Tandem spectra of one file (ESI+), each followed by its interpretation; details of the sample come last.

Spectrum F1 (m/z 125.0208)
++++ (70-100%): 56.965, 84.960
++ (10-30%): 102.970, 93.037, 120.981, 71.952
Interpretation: Likely inorganic or metal-containing ion. It comes off at 1.9 min.

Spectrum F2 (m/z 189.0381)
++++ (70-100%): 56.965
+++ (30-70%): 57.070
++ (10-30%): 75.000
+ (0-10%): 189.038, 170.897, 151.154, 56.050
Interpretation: Composition C6H6N4NaO2+; not identified further. This ion alone may not settle the call. Some main peaks are unassigned, so the spectrum may be mixed. It comes off at 3.0 min.

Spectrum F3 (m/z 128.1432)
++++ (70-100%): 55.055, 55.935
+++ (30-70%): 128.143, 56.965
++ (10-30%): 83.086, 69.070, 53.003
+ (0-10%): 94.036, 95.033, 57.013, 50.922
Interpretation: Best ion formula, uncertain: C8H18N+. The call may need more than this one scan. It comes off at 3.7 min.

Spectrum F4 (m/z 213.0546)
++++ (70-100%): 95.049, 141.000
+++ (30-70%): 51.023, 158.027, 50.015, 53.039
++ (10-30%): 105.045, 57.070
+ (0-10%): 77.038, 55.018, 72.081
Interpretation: By mass alone: 105.045 C6H5N2+, 77.038 C6H5+, 57.070 C4H9+, 51.023 C4H3+. It comes off at 8.0 min.

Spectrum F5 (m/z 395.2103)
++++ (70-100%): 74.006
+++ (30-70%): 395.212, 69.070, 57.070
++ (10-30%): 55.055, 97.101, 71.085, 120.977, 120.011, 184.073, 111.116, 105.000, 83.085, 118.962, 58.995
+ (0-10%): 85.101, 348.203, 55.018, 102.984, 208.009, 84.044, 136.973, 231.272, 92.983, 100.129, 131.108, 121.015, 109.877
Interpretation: By mass alone: 111.116 C8H15+, 97.101 C7H13+, 85.101 C6H13+, 84.044 C4H6NO+, 83.085 C6H11+, 71.085 C5H11+, 69.070 C5H9+, 57.070 C4H9+, 55.055 C4H7+, 55.018 C3H3O+. Ranked ion formulas (unconfirmed): C19H31N4O3S+, score 0.08. It comes off at 13.1 min.

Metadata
Organism: Homo sapiens
Instrument: Q Exactive
Clinical group: first episode psychosis
Material: plasma
Study: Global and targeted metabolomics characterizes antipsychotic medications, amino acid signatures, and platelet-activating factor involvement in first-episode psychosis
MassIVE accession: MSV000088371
